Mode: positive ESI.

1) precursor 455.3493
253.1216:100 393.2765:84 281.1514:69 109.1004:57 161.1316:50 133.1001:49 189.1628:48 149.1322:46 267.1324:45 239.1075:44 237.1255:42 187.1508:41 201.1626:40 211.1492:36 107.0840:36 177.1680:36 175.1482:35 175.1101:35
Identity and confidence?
Low-mass fragments fit 161.1316 C12H17+, 149.1322 C11H17+, 109.1004 C8H13+. Retention time: 361 s.

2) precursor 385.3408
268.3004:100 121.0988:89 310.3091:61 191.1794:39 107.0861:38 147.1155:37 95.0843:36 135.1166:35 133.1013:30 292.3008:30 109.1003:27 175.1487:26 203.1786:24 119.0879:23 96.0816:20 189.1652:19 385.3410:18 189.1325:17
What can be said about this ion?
Best ion formula, uncertain: C22H45N2O3+. A better scan would help confirm this. Estimated probability 0.72. Retention time: 391 s.
Peak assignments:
96.0816 = C6H10N+
107.0861 = C8H11+
109.1003 = C8H13+
175.1487 = C13H19+
191.1794 = C14H23+ loss of C8H22N2O3
203.1786 = C15H23+ loss of C7H22N2O3
268.3004 = C18H38N+ loss of C4H7NO3
292.3008 = C20H38N+ loss of C2H7NO3
310.3091 = C20H40NO+ loss of C2H5NO2
385.3410 = C22H45N2O3+ precursor

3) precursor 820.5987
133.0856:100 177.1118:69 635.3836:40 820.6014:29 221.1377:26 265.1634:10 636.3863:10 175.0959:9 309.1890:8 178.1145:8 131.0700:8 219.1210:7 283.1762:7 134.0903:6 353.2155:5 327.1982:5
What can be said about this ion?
C40H86NO15+; most likely C40H82O15 as [M+NH4]+. No structure assigned. Estimated probability 0.74. Retention time: 382 s.
Peak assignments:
131.0700 = C6H11O3+
175.0959 = C8H15O4+
177.1118 = C8H17O4+
221.1377 = C10H21O5+
265.1634 = C12H25O6+
283.1762 = C12H27O7+
309.1890 = C14H29O7+
353.2155 = C16H33O8+
635.3836 = C28H59O15+ loss of C12H27N
820.6014 = C40H86NO15+ precursor
Ranked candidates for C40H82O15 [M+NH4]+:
CCCCCCCCCCCCOCCOCCOCCOCCOCCOCCOCCOCCOCCOCCOCCOCCOCCOCCO: 0.37
CCCCCCOCCOCCOCCOCCOCCOCCOCCOCCOCCOCCOCCOCCOCCOCCOCCCCCC: 0.15
other: 0.48

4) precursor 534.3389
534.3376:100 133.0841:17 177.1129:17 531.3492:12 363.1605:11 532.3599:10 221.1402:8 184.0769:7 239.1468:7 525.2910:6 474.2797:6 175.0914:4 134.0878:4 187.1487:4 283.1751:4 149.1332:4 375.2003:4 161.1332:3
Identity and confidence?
No confident match or formula. Retention time: 379 s.

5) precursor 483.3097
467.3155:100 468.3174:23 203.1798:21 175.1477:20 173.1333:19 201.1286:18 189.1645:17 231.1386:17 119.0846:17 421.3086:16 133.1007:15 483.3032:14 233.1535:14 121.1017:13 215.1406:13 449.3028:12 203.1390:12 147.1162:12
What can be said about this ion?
The ion is C30H43O5+. This ion alone may not settle the call. Retention time: 325 s.

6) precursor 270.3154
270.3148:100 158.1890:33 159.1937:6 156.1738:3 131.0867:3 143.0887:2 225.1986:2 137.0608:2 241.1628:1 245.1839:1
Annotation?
The ion is C18H40N+. A better scan would help confirm this. Retention time: 345 s.

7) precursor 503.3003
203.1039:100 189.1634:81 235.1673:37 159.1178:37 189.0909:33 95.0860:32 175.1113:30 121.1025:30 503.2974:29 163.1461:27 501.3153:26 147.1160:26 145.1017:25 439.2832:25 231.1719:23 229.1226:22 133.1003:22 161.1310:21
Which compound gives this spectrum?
C29H43O7+; most likely C29H42O7 as [M+H]+. No structure assigned. Retention time: 322 s.

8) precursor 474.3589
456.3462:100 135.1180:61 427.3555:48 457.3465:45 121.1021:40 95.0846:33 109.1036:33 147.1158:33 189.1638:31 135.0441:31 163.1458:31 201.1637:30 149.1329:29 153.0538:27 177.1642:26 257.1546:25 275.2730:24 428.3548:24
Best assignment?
The ion is C29H48NO4+. A better scan would help confirm this. Estimated probability 0.90. Retention time: 397 s.
Peak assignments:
95.0846 = C7H11+
135.0441 = C8H7O2+
149.1329 = C11H17+
153.0538 = C8H9O3+
177.1642 = C13H21+
189.1638 = C14H21+
201.1637 = C15H21+
257.1546 = C17H21O2+
275.2730 = C20H35+ loss of C9H13NO4
456.3462 = C29H46NO3+ loss of H2O

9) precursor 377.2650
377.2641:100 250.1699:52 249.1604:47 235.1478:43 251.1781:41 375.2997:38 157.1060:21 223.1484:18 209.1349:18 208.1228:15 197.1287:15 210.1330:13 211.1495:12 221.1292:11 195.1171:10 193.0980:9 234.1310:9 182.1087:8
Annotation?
No annotation. Retention time: 393 s.

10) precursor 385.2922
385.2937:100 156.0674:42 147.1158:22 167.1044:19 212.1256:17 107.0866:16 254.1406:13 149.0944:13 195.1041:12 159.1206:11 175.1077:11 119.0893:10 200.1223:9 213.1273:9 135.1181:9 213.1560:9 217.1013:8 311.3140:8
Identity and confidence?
Unknown. Retention time: 390 s.

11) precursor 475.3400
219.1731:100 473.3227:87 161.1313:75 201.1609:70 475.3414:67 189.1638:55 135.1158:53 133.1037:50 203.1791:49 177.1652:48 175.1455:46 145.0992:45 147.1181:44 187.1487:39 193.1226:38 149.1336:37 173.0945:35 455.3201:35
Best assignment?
Best ion formula, uncertain: C29H47O5+. Retention time: 365 s.

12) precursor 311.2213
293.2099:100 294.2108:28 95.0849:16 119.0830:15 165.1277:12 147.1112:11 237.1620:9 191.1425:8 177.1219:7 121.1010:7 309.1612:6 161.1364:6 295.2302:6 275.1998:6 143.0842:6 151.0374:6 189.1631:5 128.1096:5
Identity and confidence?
C18H31O4+; most likely C18H30O4 as [M+H]+. No structure assigned. Estimated probability 0.82. Retention time: 348 s.
Peak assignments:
95.0849 = C7H11+
165.1277 = C11H17O+ loss of C7H14O3
189.1631 = C14H21+ loss of C4H10O4
191.1425 = C13H19O+ loss of C5H12O3
275.1998 = C18H27O2+ loss of 2 H2O
293.2099 = C18H29O3+ loss of H2O

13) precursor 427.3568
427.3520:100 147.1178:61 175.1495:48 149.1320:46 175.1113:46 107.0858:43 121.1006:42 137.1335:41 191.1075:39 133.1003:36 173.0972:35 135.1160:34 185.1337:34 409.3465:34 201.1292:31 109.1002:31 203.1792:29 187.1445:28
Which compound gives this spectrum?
Precursor loses H2O to 409.3465. Low-mass fragments fit 149.1320 C11H17+, 107.0858 C8H11+. Retention time: 396 s.

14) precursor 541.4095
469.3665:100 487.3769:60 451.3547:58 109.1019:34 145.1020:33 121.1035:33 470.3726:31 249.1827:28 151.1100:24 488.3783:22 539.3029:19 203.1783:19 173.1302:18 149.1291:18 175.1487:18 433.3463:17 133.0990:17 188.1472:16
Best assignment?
The ion is C31H57O7+. Retention time: 360 s.

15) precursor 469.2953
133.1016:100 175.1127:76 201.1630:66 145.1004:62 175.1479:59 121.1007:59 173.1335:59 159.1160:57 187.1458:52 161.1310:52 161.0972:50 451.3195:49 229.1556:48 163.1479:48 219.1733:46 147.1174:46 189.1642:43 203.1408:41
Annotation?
Best ion formula, uncertain: C29H41O5+. Estimated probability 0.59. Retention time: 332 s.
Peak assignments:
159.1160 = C12H15+
163.1479 = C12H19+
175.1479 = C13H19+
189.1642 = C14H21+
201.1630 = C15H21+
219.1733 = C15H23O+

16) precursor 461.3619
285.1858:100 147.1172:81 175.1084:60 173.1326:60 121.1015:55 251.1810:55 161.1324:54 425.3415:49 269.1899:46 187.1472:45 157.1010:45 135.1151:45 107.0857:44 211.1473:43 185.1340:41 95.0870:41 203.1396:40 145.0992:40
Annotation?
Best ion formula, uncertain: C29H49O4+. Retention time: 375 s.

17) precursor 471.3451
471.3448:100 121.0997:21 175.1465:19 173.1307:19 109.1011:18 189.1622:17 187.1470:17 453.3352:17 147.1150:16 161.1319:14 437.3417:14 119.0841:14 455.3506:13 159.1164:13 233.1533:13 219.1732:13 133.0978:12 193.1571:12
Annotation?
The ion is C30H47O4+. A better scan would help confirm this. Retention time: 354 s.

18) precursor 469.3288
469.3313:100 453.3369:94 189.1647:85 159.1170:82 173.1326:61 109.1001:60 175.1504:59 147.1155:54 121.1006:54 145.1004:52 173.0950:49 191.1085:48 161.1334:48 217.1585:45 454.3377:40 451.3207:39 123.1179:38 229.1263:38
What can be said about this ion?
The ion is C28H46NaO4+. This ion alone may not settle the call. Retention time: 334 s.

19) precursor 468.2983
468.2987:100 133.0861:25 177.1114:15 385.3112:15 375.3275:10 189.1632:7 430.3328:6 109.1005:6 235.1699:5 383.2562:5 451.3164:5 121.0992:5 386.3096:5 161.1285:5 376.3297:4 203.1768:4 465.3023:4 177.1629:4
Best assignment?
Low-mass fragments fit 161.1285 C7H17N2O2+, 109.1005 C8H13+. Retention time: 381 s.

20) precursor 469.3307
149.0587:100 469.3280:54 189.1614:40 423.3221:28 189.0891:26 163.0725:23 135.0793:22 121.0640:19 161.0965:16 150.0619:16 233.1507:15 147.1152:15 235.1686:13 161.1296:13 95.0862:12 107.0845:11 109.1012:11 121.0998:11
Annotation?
The ion is C30H45O4+. A better scan would help confirm this. Retention time: 389 s.

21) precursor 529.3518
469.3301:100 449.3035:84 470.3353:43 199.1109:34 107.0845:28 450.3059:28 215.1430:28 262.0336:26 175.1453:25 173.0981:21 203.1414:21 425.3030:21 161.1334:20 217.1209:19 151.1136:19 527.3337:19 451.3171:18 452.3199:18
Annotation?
Best ion formula, uncertain: C32H49O6+. Retention time: 354 s.

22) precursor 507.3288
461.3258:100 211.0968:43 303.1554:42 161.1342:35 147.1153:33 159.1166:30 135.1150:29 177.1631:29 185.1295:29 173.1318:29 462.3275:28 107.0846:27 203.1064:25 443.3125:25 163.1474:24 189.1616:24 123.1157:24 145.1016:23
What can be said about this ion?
Best ion formula, uncertain: C29H47O7+. This ion alone may not settle the call. Estimated probability 0.51. Retention time: 324 s.
Peak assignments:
107.0846 = C8H11+
159.1166 = C12H15+
163.1474 = C12H19+
173.1318 = C13H17+
177.1631 = C13H21+
203.1064 = C13H15O2+
211.0968 = C11H15O4+
461.3258 = C28H45O5+ loss of CH2O2

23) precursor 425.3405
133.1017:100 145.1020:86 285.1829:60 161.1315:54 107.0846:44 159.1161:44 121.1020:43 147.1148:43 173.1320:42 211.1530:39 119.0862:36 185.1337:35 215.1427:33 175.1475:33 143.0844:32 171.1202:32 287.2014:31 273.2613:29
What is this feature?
The ion is C29H45O2+. Retention time: 339 s.

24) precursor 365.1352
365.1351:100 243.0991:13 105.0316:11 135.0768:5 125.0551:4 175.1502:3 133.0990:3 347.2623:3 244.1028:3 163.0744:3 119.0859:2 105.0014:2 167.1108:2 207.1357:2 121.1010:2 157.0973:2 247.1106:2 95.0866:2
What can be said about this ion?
Best ion formula, uncertain: C20H22NaO5+. Retention time: 374 s.

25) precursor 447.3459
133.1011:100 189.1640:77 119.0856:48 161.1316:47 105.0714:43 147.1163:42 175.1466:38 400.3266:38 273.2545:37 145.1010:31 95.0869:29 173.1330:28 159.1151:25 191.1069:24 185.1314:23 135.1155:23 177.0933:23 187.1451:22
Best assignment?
C28H47O4+; most likely C28H46O4 as [M+H]+. No structure assigned. Retention time: 338 s.

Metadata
Organism: Atta texana
Mass spectrometer: maXis
Material: fungus garden
Extract: dichloromethane-methanol (2:1)
Setting: fungus garden layer C
Method: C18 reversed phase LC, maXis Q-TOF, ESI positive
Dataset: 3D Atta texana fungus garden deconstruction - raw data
